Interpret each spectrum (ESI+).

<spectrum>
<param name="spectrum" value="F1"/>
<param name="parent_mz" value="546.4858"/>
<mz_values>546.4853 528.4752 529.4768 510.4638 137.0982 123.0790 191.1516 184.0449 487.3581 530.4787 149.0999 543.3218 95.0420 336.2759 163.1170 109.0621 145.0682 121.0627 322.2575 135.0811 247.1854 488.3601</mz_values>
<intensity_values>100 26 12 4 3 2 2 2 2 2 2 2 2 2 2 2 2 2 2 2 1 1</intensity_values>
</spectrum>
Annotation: Neutral losses: H2O to 528.4752, 2 H2O to 510.4638. Retention 3.7 min.

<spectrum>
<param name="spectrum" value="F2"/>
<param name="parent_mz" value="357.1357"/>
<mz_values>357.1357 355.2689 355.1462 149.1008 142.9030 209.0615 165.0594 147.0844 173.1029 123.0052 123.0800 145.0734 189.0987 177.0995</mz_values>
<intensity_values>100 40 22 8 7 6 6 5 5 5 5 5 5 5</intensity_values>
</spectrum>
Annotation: Fragments with one fitting formula: 173.1029 C6H13N4O2+, 123.0800 C8H11O+. Retention 4.8 min.

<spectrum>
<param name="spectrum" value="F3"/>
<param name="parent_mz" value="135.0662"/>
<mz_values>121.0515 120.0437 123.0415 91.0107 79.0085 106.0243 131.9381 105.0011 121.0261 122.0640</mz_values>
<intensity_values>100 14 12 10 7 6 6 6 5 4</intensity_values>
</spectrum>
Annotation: Tentative composition C6H7N4+. Confidence 0.71. Retention 0.8 min.

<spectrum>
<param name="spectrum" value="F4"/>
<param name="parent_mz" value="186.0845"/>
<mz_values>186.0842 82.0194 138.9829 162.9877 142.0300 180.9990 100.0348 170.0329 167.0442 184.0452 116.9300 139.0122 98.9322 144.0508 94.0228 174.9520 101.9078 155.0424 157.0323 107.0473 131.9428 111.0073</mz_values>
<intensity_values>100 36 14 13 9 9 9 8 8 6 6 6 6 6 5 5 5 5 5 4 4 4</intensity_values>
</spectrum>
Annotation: Neutral losses: CH5N to 155.0424. Retention 1.0 min.

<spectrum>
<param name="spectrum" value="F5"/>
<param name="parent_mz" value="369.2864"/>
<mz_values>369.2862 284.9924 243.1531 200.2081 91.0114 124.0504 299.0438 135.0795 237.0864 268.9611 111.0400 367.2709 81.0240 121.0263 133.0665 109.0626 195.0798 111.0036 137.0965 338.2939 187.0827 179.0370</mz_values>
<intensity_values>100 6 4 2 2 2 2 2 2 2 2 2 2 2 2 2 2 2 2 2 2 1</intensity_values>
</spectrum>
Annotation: Fragments with one fitting formula: 137.0965 C9H13O+, 124.0504 C5H6N3O+. Retention 4.0 min.

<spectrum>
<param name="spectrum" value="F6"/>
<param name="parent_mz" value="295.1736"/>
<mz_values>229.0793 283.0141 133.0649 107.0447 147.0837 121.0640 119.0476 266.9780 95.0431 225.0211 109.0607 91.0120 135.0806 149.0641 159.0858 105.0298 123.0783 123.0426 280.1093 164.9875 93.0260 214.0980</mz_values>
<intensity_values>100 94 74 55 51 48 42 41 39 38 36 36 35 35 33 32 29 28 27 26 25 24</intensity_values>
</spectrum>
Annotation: Fragments with one fitting formula: 135.0806 C9H11O+. Retention 3.3 min.

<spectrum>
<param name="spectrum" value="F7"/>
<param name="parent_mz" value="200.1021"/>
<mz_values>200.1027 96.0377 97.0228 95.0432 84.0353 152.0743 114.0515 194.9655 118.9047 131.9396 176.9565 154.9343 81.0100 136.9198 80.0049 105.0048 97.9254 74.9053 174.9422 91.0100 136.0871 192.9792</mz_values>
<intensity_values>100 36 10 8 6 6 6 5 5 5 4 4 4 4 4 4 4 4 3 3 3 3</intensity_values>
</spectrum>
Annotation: Fragments with one fitting formula: 136.0871 C7H10N3+. Retention 1.4 min.

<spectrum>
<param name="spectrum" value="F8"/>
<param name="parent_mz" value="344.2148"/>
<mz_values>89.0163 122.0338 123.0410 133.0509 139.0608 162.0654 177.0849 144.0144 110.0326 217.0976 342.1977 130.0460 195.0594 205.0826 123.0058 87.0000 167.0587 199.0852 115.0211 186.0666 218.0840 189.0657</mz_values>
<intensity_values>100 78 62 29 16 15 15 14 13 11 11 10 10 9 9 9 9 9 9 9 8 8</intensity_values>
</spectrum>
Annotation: Fragments with one fitting formula: 133.0509 C6H5N4+. Retention 2.2 min.

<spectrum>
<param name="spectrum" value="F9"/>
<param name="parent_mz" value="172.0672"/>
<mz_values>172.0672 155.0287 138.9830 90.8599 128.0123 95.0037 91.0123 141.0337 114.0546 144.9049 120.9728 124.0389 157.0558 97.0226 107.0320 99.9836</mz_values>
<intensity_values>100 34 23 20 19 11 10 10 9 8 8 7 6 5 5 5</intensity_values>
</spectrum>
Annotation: Unknown. Retention 1.0 min.

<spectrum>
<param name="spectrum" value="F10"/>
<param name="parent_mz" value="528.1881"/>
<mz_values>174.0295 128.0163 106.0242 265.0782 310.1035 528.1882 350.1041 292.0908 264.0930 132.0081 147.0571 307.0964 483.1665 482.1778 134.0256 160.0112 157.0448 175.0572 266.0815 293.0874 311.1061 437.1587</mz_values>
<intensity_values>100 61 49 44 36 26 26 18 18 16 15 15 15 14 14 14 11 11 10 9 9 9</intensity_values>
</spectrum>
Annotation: Neutral losses: CH3NO to 483.1665. Retention 2.7 min.

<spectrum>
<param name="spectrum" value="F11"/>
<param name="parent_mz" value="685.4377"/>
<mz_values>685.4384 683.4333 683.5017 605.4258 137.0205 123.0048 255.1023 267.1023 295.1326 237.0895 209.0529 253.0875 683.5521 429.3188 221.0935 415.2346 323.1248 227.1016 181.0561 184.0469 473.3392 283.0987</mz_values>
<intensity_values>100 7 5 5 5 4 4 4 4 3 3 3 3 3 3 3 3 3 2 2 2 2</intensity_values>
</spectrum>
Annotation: The ion is C42H63NaO4P+. This ion alone may not settle the call. Retention 5.3 min.

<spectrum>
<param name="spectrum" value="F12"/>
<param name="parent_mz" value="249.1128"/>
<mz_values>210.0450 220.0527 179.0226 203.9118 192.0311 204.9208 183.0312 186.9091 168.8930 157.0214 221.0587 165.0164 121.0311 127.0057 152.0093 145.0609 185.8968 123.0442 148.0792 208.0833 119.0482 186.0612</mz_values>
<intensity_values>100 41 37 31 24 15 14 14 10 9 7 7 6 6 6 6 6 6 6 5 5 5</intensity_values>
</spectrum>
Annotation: Fragments with one fitting formula: 123.0442 C7H7O2+. Retention 1.1 min.

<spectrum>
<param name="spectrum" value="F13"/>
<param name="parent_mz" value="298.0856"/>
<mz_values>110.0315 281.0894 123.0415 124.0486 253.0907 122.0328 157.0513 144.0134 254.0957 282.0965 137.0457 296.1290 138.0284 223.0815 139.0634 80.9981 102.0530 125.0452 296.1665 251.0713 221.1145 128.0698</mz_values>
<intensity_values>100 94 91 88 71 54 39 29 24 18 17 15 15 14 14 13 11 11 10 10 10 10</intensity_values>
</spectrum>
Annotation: Fragments with one fitting formula: 157.0513 C8H5N4+. Retention 0.9 min.

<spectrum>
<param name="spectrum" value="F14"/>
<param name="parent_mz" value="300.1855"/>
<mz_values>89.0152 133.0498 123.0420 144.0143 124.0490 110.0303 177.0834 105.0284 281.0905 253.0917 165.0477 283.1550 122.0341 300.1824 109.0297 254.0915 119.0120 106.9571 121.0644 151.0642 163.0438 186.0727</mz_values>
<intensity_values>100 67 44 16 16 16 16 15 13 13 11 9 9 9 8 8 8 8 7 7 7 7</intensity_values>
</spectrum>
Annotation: No confident match or formula. Retention 2.2 min.

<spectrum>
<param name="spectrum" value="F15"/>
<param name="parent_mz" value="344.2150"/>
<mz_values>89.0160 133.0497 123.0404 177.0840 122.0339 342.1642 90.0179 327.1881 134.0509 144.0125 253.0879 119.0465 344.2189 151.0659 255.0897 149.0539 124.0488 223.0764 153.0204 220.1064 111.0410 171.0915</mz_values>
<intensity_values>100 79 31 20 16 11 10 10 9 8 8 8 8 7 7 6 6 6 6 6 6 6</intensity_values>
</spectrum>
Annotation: Neutral losses: NH3 to 327.1881. Fragments with one fitting formula: 171.0915 C11H11N2+, 133.0497 C5H9O4+. Retention 2.2 min.

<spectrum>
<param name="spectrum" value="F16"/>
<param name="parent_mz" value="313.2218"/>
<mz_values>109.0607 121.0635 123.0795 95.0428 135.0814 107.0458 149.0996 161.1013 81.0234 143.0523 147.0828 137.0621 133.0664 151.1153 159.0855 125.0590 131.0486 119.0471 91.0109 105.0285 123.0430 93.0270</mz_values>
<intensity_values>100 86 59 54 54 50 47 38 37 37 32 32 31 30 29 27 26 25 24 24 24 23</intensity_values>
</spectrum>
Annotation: Not annotated. Retention 3.2 min.

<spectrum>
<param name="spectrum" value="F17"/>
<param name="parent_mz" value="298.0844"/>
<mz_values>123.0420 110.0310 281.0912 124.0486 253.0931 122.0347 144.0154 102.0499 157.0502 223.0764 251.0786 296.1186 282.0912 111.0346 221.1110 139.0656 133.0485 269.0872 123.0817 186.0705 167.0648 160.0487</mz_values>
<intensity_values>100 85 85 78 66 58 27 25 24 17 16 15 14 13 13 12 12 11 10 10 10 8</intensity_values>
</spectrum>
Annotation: Fragments with one fitting formula: 122.0347 C5H4N3O+. Retention 0.9 min.

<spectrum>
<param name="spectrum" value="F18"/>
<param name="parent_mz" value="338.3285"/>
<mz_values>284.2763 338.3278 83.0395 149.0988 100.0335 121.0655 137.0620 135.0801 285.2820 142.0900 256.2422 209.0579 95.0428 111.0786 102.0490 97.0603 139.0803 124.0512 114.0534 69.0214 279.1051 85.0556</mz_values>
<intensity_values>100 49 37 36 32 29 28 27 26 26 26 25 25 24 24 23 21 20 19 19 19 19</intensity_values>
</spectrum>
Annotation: Fragments with one fitting formula: 135.0801 C9H11O+. Retention 4.5 min.

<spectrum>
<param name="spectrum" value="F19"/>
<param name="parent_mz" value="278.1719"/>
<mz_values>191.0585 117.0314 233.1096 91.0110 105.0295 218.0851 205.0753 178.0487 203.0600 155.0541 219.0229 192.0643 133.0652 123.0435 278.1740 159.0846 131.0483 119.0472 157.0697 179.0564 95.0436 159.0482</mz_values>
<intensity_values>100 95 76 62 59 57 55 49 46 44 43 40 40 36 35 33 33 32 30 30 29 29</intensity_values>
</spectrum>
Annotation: Unknown. Retention 2.9 min.

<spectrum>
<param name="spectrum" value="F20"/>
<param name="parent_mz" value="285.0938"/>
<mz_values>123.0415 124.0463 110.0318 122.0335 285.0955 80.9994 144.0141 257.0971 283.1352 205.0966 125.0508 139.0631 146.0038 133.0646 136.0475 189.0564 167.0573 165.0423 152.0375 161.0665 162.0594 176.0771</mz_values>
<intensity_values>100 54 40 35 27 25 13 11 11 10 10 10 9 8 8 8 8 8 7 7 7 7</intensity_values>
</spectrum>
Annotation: Neutral losses: C6H10O5 to 123.0415. Retention 0.8 min.

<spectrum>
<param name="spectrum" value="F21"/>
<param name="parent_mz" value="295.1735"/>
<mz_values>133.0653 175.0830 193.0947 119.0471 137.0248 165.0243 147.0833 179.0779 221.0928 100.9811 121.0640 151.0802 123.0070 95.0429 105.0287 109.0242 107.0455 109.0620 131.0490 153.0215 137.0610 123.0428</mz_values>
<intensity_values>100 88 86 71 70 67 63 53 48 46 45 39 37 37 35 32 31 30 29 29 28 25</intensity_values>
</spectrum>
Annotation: No annotation. Retention 3.2 min.

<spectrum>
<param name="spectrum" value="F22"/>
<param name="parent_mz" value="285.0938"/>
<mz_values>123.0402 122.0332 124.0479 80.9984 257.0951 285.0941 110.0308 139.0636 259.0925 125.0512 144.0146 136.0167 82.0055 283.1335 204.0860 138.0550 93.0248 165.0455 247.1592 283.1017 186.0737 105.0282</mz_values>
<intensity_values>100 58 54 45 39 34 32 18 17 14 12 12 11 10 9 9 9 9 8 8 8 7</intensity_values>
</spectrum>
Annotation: Neutral losses: C6H10O5 to 123.0402. Retention 0.8 min.

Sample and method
Acquired on: impact HD
Preparation in this study: Cells dried and extracted with methanol; supernatants extracted by C18 solid phase extraction and eluted with methanol. UPLC Kinetex C18 column, Bruker Maxis Impact Q-TOF, ESI positive mode.
Run details: run type: medium control; extract: methanol; C18 solid phase extraction; material: culture supernatant (exometabolome)
Study: Pseudo-nitzschia multistriata
